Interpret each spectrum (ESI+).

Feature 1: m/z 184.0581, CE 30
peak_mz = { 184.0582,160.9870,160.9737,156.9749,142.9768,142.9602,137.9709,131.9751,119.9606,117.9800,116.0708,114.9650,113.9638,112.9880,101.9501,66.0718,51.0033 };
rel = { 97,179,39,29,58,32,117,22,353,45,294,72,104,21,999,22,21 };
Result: Likely inorganic or metal-containing ion. The spectrum may be mixed. Eluted at 1450 s.

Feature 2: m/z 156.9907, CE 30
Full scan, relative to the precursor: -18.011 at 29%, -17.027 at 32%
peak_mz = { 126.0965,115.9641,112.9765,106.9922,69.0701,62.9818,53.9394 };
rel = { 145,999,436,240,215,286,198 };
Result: Likely inorganic or metal-containing ion. Eluted at 1450 s.

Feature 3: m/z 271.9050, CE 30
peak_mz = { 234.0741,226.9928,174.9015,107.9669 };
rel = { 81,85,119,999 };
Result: Likely inorganic or metal-containing ion. Eluted at 1450 s.

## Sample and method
Acquired on: Thermo Q Exactive Orbitrap
Run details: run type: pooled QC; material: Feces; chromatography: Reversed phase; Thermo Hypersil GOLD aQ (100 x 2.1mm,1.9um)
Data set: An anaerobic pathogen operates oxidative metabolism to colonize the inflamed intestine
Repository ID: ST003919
